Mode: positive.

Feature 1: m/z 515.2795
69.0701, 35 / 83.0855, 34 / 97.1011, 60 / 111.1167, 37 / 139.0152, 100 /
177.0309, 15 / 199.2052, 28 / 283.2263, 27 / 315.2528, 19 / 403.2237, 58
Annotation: Small ions: 111.1167 C8H15+, 97.1011 C7H13+, 83.0855 C6H11+, 69.0701 C5H9+. Formula candidates: C28H44NaO5S+, score 0.10. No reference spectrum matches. Elutes at 5.4 min.

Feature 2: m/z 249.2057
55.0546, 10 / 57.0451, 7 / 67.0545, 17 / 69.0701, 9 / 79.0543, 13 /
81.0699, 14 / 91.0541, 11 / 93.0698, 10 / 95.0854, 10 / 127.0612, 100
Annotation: Ion formula probably C13H29O4+. The call may need more than this one scan. Much of the strong signal is not assigned to this ion. Elutes at 5.5 min.

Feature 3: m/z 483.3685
59.0608, 6 / 60.0560, 100 / 79.0544, 5 (C6H7+) / 81.0699, 4 (C6H9+) / 91.0542, 5 (C7H7+) /
104.1069, 4 / 397.3576, 30 / 421.3323, 5 / 439.3785, 16 (C27H51O4+ (loss of CO2)) / 483.3733, 9 (precursor)
Annotation: Ion formula probably C28H51O6+. This scan alone may not settle the call. (p = 0.61). Elutes at 5.5 min.

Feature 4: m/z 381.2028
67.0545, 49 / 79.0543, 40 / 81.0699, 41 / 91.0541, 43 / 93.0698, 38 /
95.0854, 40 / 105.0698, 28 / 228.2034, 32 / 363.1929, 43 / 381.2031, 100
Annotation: Precursor loses H2O to 363.1929. Small ions: 105.0698 C8H9+, 95.0854 C7H11+, 93.0698 C7H9+, 91.0541 C7H7+, 81.0699 C6H9+, 79.0543 C6H7+, 67.0545 C5H7+. Formula: undetermined. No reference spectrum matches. Elutes at 5.5 min.

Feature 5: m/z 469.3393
86.0600, 11 (C4H8NO+) / 184.0731, 15 (C5H15NO4P+) / 266.2840, 9 (C18H36N+) / 292.2994, 5 (C20H38N+) / 310.3100, 61 (C20H40NO+) /
328.3204, 82 (C20H42NO2+) / 390.2760, 10 (C20H41NO4P+ (loss of C2H9NO2)) / 408.2867, 25 (C20H43NO5P+ (loss of C2H7NO)) / 426.2973, 100 (C20H45NO6P+ (loss of C2H5N)) / 469.3433, 25 (precursor)
Annotation: Ion formula probably C22H50N2O6P+. This ion alone may not settle the call. (p = 0.75). Elutes at 5.5 min.

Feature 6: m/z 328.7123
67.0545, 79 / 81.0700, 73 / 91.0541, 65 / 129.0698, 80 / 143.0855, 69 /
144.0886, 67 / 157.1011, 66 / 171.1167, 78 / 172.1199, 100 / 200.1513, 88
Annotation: Small ions: 91.0541 C7H7+, 81.0700 C6H9+, 67.0545 C5H7+. Formula: undetermined. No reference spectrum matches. Elutes at 5.5 min.

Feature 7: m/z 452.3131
60.0811, 4 / 69.0701, 1 / 86.0964, 11 (C5H12N+) / 104.1068, 100 (C5H14NO+) / 124.9996, 6 (C2H6O4P+) /
184.0730, 13 (C5H15NO4P+) / 452.3123, 12 (precursor)
Annotation: Ion C22H47NO6P+, likely [M+H]+ of C22H46NO6P; structure open. (p = 0.95). Elutes at 5.6 min.

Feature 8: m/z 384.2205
81.0699, 18 (C6H9+) / 93.0698, 16 (C7H9+) / 105.0698, 17 (C8H9+) / 121.1009, 19 / 126.0217, 100 (C2H8NO3S+) /
161.1321, 27 (C12H17+) / 175.1478, 22 (C13H19+) / 241.1948, 21 (C18H25+) / 259.2054, 45 (C18H27O+) / 384.2192, 50 (precursor)
Annotation: A weak lead: FA 18:4 amide of taurine, C20H33NO4S, [M+H]+. (p = 0.86). Elutes at 5.6 min.

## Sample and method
Source given for the study: environmental samples
Mass spectrometer: Q Exactive
Preparation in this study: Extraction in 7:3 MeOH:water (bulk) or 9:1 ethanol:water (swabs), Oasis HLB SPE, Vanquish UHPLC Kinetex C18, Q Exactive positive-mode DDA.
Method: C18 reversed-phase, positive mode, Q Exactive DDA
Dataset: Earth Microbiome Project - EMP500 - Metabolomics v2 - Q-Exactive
